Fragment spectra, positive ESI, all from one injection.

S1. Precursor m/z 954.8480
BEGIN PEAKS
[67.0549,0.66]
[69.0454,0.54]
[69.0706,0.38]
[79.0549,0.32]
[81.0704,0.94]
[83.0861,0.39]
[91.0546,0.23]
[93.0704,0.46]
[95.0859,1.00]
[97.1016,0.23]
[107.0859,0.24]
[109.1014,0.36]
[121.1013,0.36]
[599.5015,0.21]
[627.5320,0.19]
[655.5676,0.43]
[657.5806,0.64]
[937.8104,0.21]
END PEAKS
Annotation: Ion formula probably C61H112NO6+. RT 18.9 min.
Fragment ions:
  655.5676 C43H75O4+
  121.1013 C9H13+
  109.1014 C8H13+
  107.0859 C8H11+
  97.1016 C7H13+
  95.0859 C7H11+
  93.0704 C7H9+
  91.0546 C7H7+
  83.0861 C6H11+
  81.0704 C6H9+
  79.0549 C6H7+
  69.0706 C5H9+
  67.0549 C5H7+

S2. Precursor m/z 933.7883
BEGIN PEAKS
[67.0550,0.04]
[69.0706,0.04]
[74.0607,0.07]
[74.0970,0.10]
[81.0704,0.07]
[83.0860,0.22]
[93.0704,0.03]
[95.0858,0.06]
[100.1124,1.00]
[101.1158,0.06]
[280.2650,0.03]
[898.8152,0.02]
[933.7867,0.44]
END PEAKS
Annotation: The ion is C59H106NaO6+. Another ion of the same compound would help confirm this. Much of the strong signal is not assigned to this ion. RT 19.0 min.

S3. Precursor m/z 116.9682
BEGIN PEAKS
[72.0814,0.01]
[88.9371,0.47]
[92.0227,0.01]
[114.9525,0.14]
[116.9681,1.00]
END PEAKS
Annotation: Reads as inorganic or metal-containing ion. RT 19.0 min.

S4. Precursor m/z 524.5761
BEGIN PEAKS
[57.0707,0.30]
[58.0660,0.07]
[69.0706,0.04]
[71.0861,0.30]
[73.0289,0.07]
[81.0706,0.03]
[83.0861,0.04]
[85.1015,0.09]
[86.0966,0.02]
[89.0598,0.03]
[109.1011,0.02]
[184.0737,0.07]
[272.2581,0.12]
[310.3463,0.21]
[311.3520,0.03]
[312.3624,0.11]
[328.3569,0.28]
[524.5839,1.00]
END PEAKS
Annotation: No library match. Formula: undetermined. By mass alone: 109.1011 C8H13+, 89.0598 C4H9O2+, 86.0966 C5H12N+, 85.1015 C6H13+, 83.0861 C6H11+, 81.0706 C6H9+, 73.0289 C3H5O2+, 71.0861 C5H11+, 69.0706 C5H9+. RT 19.0 min.

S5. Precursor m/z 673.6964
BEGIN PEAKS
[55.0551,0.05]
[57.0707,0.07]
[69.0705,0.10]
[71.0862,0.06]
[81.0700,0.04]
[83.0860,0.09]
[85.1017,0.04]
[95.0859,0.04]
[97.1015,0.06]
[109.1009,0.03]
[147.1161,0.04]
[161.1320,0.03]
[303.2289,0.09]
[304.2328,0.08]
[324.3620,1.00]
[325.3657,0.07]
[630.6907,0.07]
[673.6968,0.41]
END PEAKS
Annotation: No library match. Formula: undetermined. By mass alone: 97.1015 C7H13+, 83.0860 C6H11+, 71.0862 C5H11+, 69.0705 C5H9+. RT 19.0 min.

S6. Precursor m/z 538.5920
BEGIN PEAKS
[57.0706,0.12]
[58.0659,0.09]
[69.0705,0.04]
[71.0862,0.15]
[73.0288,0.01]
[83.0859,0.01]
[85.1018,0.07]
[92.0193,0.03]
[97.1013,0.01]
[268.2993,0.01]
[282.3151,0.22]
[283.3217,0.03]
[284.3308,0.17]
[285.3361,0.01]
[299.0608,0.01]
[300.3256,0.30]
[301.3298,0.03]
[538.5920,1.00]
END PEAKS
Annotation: Likely formula C36H76NO ([M]+, ion C36H76NO+). RT 19.0 min.

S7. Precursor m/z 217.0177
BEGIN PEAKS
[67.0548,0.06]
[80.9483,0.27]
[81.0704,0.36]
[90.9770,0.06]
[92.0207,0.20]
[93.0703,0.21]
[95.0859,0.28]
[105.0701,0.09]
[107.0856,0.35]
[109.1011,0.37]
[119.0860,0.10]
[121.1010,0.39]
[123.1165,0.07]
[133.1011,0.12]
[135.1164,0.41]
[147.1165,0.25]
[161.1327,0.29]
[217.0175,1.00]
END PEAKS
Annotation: Reads as inorganic or metal-containing ion. A better scan would help confirm this. RT 19.0 min.

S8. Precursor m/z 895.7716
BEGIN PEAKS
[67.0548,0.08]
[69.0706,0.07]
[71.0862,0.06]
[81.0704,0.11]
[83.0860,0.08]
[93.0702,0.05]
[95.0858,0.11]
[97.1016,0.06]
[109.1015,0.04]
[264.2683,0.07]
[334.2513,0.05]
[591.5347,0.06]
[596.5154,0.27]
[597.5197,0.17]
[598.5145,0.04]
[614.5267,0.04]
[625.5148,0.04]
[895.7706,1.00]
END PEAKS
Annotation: Ion formula probably C56H104NaO6+. RT 19.1 min.
Fragment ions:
  895.7706 C56H104NaO6+ (precursor)
  596.5154 C38H69NaO3+•
  334.2513 C21H34O3+•
  109.1015 C8H13+
  97.1016 C7H13+
  95.0858 C7H11+
  93.0702 C7H9+
  83.0860 C6H11+
  81.0704 C6H9+
  71.0862 C5H11+
  69.0706 C5H9+
  67.0548 C5H7+

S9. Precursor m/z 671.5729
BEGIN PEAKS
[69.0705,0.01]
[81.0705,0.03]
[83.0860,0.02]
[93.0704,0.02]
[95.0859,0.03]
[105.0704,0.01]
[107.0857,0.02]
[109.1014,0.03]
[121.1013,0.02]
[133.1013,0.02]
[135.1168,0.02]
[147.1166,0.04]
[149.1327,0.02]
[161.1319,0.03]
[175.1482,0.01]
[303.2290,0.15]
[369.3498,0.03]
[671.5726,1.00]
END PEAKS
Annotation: The ion is C45H76NaO2+. RT 19.1 min.
Fragment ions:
  671.5726 C45H76NaO2+ (precursor)
  175.1482 C13H19+
  161.1319 C12H17+
  149.1327 C11H17+
  147.1166 C11H15+
  135.1168 C10H15+
  133.1013 C10H13+
  121.1013 C9H13+
  109.1014 C8H13+
  107.0857 C8H11+
  105.0704 C8H9+
  95.0859 C7H11+
  93.0704 C7H9+
  83.0860 C6H11+
  81.0705 C6H9+
  69.0705 C5H9+

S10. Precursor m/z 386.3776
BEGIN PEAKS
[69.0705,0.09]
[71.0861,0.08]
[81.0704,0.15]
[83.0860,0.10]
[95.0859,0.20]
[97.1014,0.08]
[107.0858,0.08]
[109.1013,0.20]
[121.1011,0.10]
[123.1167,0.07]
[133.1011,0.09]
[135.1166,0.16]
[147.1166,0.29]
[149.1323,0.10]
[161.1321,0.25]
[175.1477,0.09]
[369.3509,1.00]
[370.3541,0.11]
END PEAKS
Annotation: The ion is C27H48N+. RT 19.1 min.
Fragment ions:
  175.1477 C13H19+
  161.1321 C12H17+
  149.1323 C11H17+
  147.1166 C11H15+
  135.1166 C10H15+
  133.1011 C10H13+
  123.1167 C9H15+
  121.1011 C9H13+
  109.1013 C8H13+
  107.0858 C8H11+
  97.1014 C7H13+
  95.0859 C7H11+
  83.0860 C6H11+
  81.0704 C6H9+
  71.0861 C5H11+
  69.0705 C5H9+

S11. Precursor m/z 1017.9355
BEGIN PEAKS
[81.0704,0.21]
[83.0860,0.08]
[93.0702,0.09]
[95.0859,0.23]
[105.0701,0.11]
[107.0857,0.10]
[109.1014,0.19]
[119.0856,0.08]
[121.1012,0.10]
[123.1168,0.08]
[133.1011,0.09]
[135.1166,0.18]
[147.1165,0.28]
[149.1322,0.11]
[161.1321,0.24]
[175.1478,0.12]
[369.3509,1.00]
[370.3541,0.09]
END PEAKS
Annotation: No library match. Formula: undetermined. By mass alone: 135.1166 C10H15+, 133.1011 C10H13+, 123.1168 C9H15+, 121.1012 C9H13+, 119.0856 C9H11+, 109.1014 C8H13+, 107.0857 C8H11+, 105.0701 C8H9+, 95.0859 C7H11+, 93.0702 C7H9+, 83.0860 C6H11+, 81.0704 C6H9+. RT 19.1 min.

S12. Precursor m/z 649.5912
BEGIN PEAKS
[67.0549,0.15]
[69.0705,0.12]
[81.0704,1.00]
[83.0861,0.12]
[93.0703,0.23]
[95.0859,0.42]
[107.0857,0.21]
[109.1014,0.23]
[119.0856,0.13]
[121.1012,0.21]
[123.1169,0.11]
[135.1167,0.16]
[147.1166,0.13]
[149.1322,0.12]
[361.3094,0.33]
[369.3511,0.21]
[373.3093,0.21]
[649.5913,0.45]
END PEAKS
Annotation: A weak lead: CE 18:2, C45H76O2, [M+H]+. RT 19.1 min.
Fragment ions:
  649.5913 C45H77O2+ (precursor)
  149.1322 C11H17+
  147.1166 C11H15+
  135.1167 C10H15+
  123.1169 C9H15+
  121.1012 C9H13+
  119.0856 C9H11+
  109.1014 C8H13+
  107.0857 C8H11+
  95.0859 C7H11+
  93.0703 C7H9+
  83.0861 C6H11+
  81.0704 C6H9+
  69.0705 C5H9+
  67.0549 C5H7+

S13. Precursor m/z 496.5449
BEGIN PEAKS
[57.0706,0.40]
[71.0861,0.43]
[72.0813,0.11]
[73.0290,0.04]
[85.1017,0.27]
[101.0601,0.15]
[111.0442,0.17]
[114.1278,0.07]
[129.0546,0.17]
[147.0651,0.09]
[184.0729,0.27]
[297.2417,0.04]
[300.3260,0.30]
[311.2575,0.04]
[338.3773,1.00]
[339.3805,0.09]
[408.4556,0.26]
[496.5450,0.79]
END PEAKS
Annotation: Likely formula C33H69NO ([M+H]+, ion C33H70NO+). RT 19.1 min.

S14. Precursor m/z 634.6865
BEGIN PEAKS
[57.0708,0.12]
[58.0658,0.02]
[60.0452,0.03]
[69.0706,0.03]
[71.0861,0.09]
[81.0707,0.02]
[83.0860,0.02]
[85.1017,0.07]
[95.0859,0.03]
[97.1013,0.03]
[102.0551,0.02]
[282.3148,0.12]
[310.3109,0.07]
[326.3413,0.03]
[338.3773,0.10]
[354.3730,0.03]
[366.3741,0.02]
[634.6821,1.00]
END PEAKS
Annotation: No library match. Formula: undetermined. By mass alone: 102.0551 C4H8NO2+, 97.1013 C7H13+, 95.0859 C7H11+, 85.1017 C6H13+, 83.0860 C6H11+, 71.0861 C5H11+, 69.0706 C5H9+, 58.0658 C3H8N+. RT 19.1 min.

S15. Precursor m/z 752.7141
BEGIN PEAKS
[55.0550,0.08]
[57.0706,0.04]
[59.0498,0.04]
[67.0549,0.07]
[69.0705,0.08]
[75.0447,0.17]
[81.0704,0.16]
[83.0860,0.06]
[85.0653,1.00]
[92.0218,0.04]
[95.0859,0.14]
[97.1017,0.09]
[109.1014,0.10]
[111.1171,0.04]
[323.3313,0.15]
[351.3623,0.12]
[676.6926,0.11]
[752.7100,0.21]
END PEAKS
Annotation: Ion formula probably C47H94NO5+. RT 19.1 min.
Fragment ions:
  752.7100 C47H94NO5+ (precursor)
  351.3623 C24H47O+
  323.3313 C22H43O+
  111.1171 C8H15+
  109.1014 C8H13+
  97.1017 C7H13+
  95.0859 C7H11+
  85.0653 C5H9O+
  83.0860 C6H11+
  81.0704 C6H9+
  75.0447 C3H7O2+
  69.0705 C5H9+
  67.0549 C5H7+
  55.0550 C4H7+

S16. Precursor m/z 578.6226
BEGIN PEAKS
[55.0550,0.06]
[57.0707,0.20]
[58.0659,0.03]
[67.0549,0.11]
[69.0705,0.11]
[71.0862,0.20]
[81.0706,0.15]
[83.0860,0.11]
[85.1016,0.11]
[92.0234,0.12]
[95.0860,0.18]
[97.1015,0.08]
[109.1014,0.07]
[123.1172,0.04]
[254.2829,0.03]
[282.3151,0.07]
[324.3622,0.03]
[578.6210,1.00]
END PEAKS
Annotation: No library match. Formula: undetermined. By mass alone: 123.1172 C9H15+, 109.1014 C8H13+, 97.1015 C7H13+, 95.0860 C7H11+, 85.1016 C6H13+, 83.0860 C6H11+, 81.0706 C6H9+, 71.0862 C5H11+, 69.0705 C5H9+, 67.0549 C5H7+. RT 19.1 min.

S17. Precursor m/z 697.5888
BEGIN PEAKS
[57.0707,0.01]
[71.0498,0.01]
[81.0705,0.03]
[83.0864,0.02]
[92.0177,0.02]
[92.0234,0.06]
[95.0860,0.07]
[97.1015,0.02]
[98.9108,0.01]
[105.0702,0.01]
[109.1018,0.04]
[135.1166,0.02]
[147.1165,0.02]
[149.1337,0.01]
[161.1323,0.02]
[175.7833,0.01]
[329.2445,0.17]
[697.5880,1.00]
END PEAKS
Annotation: The ion is C47H78NaO2+. RT 19.2 min.
Fragment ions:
  697.5880 C47H78NaO2+ (precursor)
  161.1323 C12H17+
  149.1337 C11H17+
  147.1165 C11H15+
  135.1166 C10H15+
  109.1018 C8H13+
  105.0702 C8H9+
  97.1015 C7H13+
  95.0860 C7H11+
  83.0864 C6H11+
  81.0705 C6H9+
  71.0498 C4H7O+
  57.0707 C4H9+

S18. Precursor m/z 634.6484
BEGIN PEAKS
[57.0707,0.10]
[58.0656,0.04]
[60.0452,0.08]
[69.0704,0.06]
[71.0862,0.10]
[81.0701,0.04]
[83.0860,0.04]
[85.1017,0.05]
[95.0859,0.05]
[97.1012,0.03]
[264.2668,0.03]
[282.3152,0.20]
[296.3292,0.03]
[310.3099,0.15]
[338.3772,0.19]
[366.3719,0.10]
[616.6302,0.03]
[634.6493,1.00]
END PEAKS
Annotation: Ion formula probably C42H84NO2+. RT 19.2 min.

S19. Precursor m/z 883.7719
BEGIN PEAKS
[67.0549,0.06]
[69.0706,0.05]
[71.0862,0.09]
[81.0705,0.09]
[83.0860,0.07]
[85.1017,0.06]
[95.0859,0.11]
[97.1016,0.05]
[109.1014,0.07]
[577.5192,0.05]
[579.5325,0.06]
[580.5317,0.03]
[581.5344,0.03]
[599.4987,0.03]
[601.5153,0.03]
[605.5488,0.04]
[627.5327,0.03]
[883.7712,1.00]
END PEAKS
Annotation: Likely formula C55H104O6 ([M+Na]+, ion C55H104NaO6+). RT 19.2 min.
Fragment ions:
  883.7712 C55H104NaO6+ (precursor)
  627.5327 C39H72NaO4+
  605.5488 C37H74NaO4+
  579.5325 C35H72NaO4+
  109.1014 C8H13+
  97.1016 C7H13+
  95.0859 C7H11+
  85.1017 C6H13+
  83.0860 C6H11+
  81.0705 C6H9+
  71.0862 C5H11+
  69.0706 C5H9+
  67.0549 C5H7+

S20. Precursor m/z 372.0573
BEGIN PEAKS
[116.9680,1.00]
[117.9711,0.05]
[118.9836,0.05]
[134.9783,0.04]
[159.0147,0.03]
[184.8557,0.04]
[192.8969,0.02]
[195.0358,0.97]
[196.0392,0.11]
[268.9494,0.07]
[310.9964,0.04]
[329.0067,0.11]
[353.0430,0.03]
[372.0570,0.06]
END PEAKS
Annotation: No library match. Tentative formulas, best first: C16H16FKN3O2S+ (score 0.45, explains 66%). RT 19.2 min.

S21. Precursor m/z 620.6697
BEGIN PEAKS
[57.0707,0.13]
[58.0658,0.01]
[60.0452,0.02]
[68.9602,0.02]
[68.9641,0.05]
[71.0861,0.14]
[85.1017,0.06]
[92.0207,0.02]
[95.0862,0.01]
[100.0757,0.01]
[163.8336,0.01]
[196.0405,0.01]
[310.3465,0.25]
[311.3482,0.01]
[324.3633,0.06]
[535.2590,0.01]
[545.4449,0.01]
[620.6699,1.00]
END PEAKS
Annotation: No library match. Formula: undetermined. By mass alone: 85.1017 C6H13+, 71.0861 C5H11+. RT 19.2 min.

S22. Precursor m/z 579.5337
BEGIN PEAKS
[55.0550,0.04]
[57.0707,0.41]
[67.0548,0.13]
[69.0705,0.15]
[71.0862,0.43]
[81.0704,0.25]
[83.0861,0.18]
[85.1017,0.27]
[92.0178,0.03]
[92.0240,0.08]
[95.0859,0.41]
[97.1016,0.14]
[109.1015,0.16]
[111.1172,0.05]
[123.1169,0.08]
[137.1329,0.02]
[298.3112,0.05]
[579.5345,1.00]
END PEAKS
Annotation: Likely formula C37H72O5 ([M+H-H2O]+, ion C37H71O4+). RT 19.2 min.
Fragment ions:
  579.5345 C37H71O4+ (precursor)
  137.1329 C10H17+
  123.1169 C9H15+
  111.1172 C8H15+
  109.1015 C8H13+
  97.1016 C7H13+
  95.0859 C7H11+
  85.1017 C6H13+
  83.0861 C6H11+
  81.0704 C6H9+
  71.0862 C5H11+
  69.0705 C5H9+
  67.0548 C5H7+
  57.0707 C4H9+
  55.0550 C4H7+

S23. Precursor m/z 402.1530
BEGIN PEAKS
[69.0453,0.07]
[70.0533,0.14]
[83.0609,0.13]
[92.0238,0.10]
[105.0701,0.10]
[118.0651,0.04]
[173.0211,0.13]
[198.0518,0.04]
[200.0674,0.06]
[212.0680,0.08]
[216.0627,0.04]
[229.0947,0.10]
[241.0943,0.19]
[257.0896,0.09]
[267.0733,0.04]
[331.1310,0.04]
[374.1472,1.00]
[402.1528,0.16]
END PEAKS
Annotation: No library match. Formula: undetermined. By mass alone: 105.0701 C8H9+, 83.0609 C4H7N2+, 69.0453 C3H5N2+. RT 19.3 min.

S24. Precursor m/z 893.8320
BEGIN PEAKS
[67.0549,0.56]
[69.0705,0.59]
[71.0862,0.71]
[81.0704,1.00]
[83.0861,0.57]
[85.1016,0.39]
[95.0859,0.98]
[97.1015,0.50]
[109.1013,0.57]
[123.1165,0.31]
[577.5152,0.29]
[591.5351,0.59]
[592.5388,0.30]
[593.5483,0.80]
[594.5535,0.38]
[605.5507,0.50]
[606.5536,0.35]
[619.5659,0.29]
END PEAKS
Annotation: Ion formula probably C56H110NO6+. RT 19.3 min.

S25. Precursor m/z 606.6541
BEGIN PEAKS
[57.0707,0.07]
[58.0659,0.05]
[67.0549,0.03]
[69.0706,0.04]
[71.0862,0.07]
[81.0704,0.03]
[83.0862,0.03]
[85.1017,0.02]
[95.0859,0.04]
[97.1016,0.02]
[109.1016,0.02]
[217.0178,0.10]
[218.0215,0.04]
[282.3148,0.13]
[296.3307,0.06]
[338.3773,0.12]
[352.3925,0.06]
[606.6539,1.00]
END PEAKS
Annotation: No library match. Formula: undetermined. By mass alone: 109.1016 C8H13+, 97.1016 C7H13+, 95.0859 C7H11+, 85.1017 C6H13+, 83.0862 C6H11+, 81.0704 C6H9+, 71.0862 C5H11+, 69.0706 C5H9+, 67.0549 C5H7+. RT 19.3 min.

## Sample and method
Source: Homo sapiens
MS platform: Q-Exactive MS
Study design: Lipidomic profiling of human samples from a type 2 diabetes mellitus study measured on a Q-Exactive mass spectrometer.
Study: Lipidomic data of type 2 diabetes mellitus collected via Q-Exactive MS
